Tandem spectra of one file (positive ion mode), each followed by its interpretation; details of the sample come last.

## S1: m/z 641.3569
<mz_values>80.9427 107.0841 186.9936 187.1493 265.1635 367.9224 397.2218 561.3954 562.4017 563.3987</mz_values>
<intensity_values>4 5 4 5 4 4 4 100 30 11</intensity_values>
<assignment>"" "" "" "C14H19+" "" "" "" "C28H58NaO9+ loss of SO3" "" ""</assignment>
Result: Best ion formula, uncertain: C28H58NaO12S+. This ion alone may not settle the call. Retention time: 6.2 min.

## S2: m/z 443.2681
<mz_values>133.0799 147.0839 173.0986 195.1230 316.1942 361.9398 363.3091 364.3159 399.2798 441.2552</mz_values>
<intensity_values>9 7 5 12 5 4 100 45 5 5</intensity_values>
<assignment>"" "C7H15OS+" "C9H17OS+" "C8H19O5+" "" "" "C20H43O5+ loss of SO3" "" "" ""</assignment>
Result: Tentatively CCCCCCCCCCCCOCCOCCOCCOCCOS(=O)(=O)O or a related isomer (C20H42O8S, [M+H]+). A better scan would help confirm this. Retention time: 6.1 min.
Possible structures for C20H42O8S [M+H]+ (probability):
- 0.53 CCCCCCCCCCCCOCCOCCOCCOCCOS(=O)(=O)O
- 0.47 none of these

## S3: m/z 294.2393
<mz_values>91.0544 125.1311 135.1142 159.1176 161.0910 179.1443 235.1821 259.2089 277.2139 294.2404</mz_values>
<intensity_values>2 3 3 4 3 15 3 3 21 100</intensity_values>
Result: Composition C16H33NNaO2+; not identified further. This ion alone may not settle the call. Retention time: 6.1 min.

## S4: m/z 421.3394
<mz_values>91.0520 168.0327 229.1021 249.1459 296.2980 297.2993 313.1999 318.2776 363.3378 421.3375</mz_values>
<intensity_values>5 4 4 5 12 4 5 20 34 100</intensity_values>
<assignment>"" "" "" "C13H22NaO3+" "" "" "" "" "C23H43N2O+ loss of H3NaO2" "C23H46N2NaO3+ precursor"</assignment>
Result: [M+Na]+ of C23H46N2O3; probably pendecamaine, CCCCCCCCCCCCCCCC(=O)NCCC[N+](C)(C)CC(=O)[O-] or a near isomer. This ion alone may not settle the call. Retention time: 5.9 min.

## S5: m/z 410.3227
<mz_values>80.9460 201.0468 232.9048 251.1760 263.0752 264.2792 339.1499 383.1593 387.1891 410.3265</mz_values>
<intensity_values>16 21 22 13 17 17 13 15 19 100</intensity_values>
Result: Best ion formula, uncertain: C24H44NO4+. A better scan would help confirm this. Some main peaks are unassigned, so the spectrum may be mixed. Retention time: 6.0 min.

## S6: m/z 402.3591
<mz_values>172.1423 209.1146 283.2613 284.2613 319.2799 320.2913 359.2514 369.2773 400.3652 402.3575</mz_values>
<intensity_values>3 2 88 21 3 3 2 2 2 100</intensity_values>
<assignment>"" "" "C18H35O2+" "" "" "" "" "" "" "C23H48NO4+ precursor"</assignment>
Result: Best ion formula, uncertain: C23H48NO4+. A better scan would help confirm this. Retention time: 6.0 min.

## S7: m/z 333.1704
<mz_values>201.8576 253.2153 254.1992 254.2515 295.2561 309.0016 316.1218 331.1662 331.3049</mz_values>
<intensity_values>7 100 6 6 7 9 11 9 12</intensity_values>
<assignment>"" "C14H30NaO2+ loss of SO3" "" "" "" "" "" "" ""</assignment>
Result: Tentatively C12-ae1s (tentative), CCCCCCCCCCCCOCCOS(=O)(=O)O or a related isomer (C14H30O5S, [M+Na]+). A better scan would help confirm this. Retention time: 5.8 min.
Possible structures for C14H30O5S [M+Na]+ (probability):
- 0.59 C12-ae1s (tentative), CCCCCCCCCCCCOCCOS(=O)(=O)O
- 0.41 none of these

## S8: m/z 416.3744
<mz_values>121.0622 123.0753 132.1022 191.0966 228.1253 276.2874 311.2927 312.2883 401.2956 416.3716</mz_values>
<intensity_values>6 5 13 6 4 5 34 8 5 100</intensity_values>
<assignment>"" "" "C6H14NO2+" "" "" "" "C20H39O2+" "C19H38NO2+" "" "C24H50NO4+ precursor"</assignment>
Result: Best ion formula, uncertain: C24H50NO4+. Retention time: 6.5 min.
Possible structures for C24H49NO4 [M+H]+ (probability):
- 0.14 CCCCCCCCCCCCCCCCCC(=O)OCCN(CCO)CCO
- 0.86 none of these

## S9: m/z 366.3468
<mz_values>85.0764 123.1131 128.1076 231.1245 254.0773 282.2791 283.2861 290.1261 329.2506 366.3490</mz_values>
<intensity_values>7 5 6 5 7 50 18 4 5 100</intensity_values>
<assignment>"C4H9N2+" "" "C7H14NO+" "" "" "C18H36NO+ loss of C4H8N2" "" "" "" "C22H44N3O+ precursor"</assignment>
Result: Best ion formula, uncertain: C22H44N3O+. This ion alone may not settle the call. Retention time: 5.8 min.

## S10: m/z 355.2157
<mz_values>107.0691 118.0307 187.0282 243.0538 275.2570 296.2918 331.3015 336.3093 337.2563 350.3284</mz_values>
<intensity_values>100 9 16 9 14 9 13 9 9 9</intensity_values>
<assignment>"C4H11O3+" "" "C4H11O6S+" "" "C16H35O3+ loss of SO3" "" "" "" "" ""</assignment>
Result: Ion C16H35O6S+, likely [M+H]+ of C16H34O6S; structure open. A better scan would help confirm this. Retention time: 5.9 min.
Possible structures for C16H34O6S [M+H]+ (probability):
- 0.29 2-(2-dodecoxyethoxy)ethyl hydrogen sulfate, CCCCCCCCCCCCOCCOCCOS(=O)(=O)O
- 0.09 dodecyl 2-(2-hydroxyethoxy)ethyl sulfate, CCCCCCCCCCCCOS(=O)(=O)OCCOCCO
- 0.62 none of these

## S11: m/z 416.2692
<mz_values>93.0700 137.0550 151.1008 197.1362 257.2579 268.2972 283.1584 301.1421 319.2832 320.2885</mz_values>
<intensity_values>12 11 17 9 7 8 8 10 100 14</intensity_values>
<assignment>"C7H9+" "" "" "C12H21S+" "" "" "C12H27O5S+" "" "C18H39O4+ loss of H3NO3S" ""</assignment>
Result: [M+NH4]+ of C18H38O7S; probably 2-[2-(2-dodecoxyethoxy)ethoxy]ethyl hydrogen sulfate, CCCCCCCCCCCCOCCOCCOCCOS(=O)(=O)O or a near isomer. Retention time: 6.0 min.
Possible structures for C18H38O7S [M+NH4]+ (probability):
- 0.72 2-[2-(2-dodecoxyethoxy)ethoxy]ethyl hydrogen sulfate, CCCCCCCCCCCCOCCOCCOCCOS(=O)(=O)O
- 0.28 none of these

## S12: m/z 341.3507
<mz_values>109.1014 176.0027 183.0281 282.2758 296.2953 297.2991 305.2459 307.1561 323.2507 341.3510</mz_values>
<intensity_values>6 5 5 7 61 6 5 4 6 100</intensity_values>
<assignment>"C8H13+" "" "" "" "C19H38NO+ loss of C2H7N" "" "" "" "" "C21H45N2O+ precursor"</assignment>
Result: Tentatively N-[3-(dimethylamino)propyl]hexadecanamide, CCCCCCCCCCCCCCCC(=O)NCCCN(C)C or a related isomer (C21H44N2O, [M+H]+). A better scan would help confirm this. Retention time: 5.8 min.
Possible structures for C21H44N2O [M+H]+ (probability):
- 0.69 N-[3-(dimethylamino)propyl]hexadecanamide, CCCCCCCCCCCCCCCC(=O)NCCCN(C)C
- 0.31 none of these

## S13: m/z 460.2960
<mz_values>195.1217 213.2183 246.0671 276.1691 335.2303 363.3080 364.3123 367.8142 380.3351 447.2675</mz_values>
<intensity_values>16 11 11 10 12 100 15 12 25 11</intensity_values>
<assignment>"C8H19O5+" "" "" "" "" "C20H43O5+ loss of H3NO3S" "" "" "" ""</assignment>
Result: Tentatively CCCCCCCCCCCCOCCOCCOCCOCCOS(=O)(=O)O or a related isomer (C20H42O8S, [M+NH4]+). A better scan would help confirm this. Retention time: 6.1 min.
Possible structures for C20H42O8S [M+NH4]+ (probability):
- 0.56 CCCCCCCCCCCCOCCOCCOCCOCCOS(=O)(=O)O
- 0.44 none of these

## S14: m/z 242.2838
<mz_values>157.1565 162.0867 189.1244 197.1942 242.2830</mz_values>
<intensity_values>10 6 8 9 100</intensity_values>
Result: Composition C16H36N+; not identified further. Retention time: 5.9 min.

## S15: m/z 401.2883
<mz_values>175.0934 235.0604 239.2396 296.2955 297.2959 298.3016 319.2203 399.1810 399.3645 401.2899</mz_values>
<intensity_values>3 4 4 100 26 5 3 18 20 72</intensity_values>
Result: Best ion formula, uncertain: C20H42NaO6+. This ion alone may not settle the call. Some main peaks are unassigned, so the spectrum may be mixed. Retention time: 5.9 min.

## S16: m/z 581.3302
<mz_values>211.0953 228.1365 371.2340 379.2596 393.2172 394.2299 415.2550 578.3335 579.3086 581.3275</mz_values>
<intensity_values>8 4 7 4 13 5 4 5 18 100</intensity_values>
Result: Best ion formula, uncertain: C29H50NaO10+. This ion alone may not settle the call. Retention time: 6.3 min.

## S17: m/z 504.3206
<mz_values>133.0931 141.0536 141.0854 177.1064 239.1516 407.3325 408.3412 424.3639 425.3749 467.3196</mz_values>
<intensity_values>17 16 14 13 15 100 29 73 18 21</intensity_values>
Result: Best ion formula, uncertain: C22H50NO9S+. A better scan would help confirm this. Retention time: 6.1 min.

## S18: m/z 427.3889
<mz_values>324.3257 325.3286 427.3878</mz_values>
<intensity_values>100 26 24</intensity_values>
<assignment>"C21H42NO+" "" "C25H51N2O3+ precursor"</assignment>
Result: Tentatively carboxymethyl-dimethyl-[3-(octadecanoylamino)propyl]azanium, CCCCCCCCCCCCCCCCCC(=O)NCCC[N+](C)(C)CC(=O)[O-] or a related isomer (C25H50N2O3, [M+H]+). Retention time: 6.4 min.
Possible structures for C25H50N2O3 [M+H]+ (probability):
- 0.60 carboxymethyl-dimethyl-[3-(octadecanoylamino)propyl]azanium, CCCCCCCCCCCCCCCCCC(=O)NCCC[N+](C)(C)CC(=O)[O-]
- 0.04 CC(C)CCCCCCCCCCCCCCC(=O)NCCC[N+](C)(C)CC(=O)[O-]
- 0.36 none of these

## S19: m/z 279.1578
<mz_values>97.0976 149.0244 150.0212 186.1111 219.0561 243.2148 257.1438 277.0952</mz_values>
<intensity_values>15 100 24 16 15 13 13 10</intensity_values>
<assignment>"" "C8H5O3+" "" "" "" "" "" ""</assignment>
Result: Ion C16H23O4+, likely [M+H]+ of C16H22O4; structure open. A better scan would help confirm this. Retention time: 6.3 min.
Possible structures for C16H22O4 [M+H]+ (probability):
- 0.20 Dibutyl phthalate, CCCCOC(=O)c1ccccc1C(=O)OCCCC
- 0.03 Octyl hydrogen phthalate, CCCCCCCCOC(=O)c1ccccc1C(=O)O
- 0.77 none of these

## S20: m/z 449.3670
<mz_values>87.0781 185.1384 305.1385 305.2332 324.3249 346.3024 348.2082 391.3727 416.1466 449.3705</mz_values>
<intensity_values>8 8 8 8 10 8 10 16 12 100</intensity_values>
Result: Best ion formula, uncertain: C25H50N2NaO3+. This ion alone may not settle the call. Retention time: 6.4 min.

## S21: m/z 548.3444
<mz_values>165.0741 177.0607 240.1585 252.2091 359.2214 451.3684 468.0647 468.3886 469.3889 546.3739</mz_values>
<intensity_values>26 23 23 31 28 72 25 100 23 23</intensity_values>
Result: Best ion formula, uncertain: C24H54NO10S+. A better scan would help confirm this. Retention time: 6.2 min.

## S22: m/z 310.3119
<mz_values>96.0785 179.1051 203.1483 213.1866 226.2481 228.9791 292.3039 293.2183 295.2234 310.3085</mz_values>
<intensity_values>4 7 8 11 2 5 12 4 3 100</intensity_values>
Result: Best ion formula, uncertain: C20H40NO+. A better scan would help confirm this. Retention time: 6.0 min.

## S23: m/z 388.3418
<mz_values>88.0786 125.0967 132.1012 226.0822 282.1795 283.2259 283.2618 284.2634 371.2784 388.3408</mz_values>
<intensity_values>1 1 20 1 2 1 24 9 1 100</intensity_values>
<assignment>"" "C8H13O+" "C6H14NO2+" "" "" "" "C18H35O2+" "" "" "C22H46NO4+ precursor"</assignment>
Result: Best ion formula, uncertain: C22H46NO4+. A better scan would help confirm this. Retention time: 6.0 min.

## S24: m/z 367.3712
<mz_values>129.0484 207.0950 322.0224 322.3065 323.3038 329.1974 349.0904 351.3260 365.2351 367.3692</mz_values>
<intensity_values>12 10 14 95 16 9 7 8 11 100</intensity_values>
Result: Best ion formula, uncertain: C23H47N2O+. A better scan would help confirm this. Some main peaks are unassigned, so the spectrum may be mixed. Retention time: 6.0 min.

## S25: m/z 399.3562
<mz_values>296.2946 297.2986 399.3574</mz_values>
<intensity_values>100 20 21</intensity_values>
<assignment>"C19H38NO+" "" "C23H47N2O3+ precursor"</assignment>
Result: [M+H]+ of C23H46N2O3; probably pendecamaine, CCCCCCCCCCCCCCCC(=O)NCCC[N+](C)(C)CC(=O)[O-] or a near isomer. Retention time: 5.8 min.
Possible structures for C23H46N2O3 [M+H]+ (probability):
- 0.80 pendecamaine, CCCCCCCCCCCCCCCC(=O)NCCC[N+](C)(C)CC(=O)[O-]
- 0.20 none of these

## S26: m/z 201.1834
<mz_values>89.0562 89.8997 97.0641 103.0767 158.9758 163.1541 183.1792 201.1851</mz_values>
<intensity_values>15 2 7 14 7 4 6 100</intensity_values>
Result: Composition C12H25O2+; not identified further. A better scan would help confirm this. Retention time: 6.3 min.

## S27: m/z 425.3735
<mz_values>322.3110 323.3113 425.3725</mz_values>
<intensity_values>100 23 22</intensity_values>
<assignment>"C21H40NO+" "" "C25H49N2O3+ precursor"</assignment>
Result: Tentatively CCCCCCCCC=CCCCCCCCC(=O)NCCC[N+](C)(C)CC(=O)[O-] or a related isomer (C25H48N2O3, [M+H]+). Retention time: 6.0 min.
Possible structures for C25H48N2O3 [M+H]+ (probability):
- 0.69 CCCCCCCCC=CCCCCCCCC(=O)NCCC[N+](C)(C)CC(=O)[O-]
- 0.31 none of these

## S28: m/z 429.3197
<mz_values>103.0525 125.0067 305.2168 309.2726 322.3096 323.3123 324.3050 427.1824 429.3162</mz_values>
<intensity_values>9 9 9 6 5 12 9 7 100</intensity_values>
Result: Best ion formula, uncertain: C22H46NaO6+. This ion alone may not settle the call. Retention time: 6.1 min.

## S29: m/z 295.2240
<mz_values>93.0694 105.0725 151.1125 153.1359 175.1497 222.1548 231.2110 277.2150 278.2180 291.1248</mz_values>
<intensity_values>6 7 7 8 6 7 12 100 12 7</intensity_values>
<assignment>"C7H9+" "" "C10H15O+" "" "" "" "C17H27+ loss of CH2O2 + H2O" "C18H29O2+ loss of H2O" "" ""</assignment>
Result: Ion C18H31O3+, likely [M+H]+ of C18H30O3; structure open. A better scan would help confirm this. Retention time: 6.1 min.

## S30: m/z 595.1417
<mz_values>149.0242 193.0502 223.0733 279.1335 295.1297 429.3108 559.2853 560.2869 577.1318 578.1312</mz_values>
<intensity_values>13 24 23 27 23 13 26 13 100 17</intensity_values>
<assignment>"C8H5O3+" "C10H9O4+" "" "" "" "" "" "" "C30H25O12+ loss of H2O" ""</assignment>
Result: Best ion formula, uncertain: C30H27O13+. A better scan would help confirm this. Retention time: 6.1 min.

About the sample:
Organism: Homo sapiens
MS platform: maXis
Preparation in this study: Skin swabs extracted and analysed by untargeted LC-MS/MS on a maXis QTOF instrument.
Clinical group: psoriasis
Material: skin swab
Title: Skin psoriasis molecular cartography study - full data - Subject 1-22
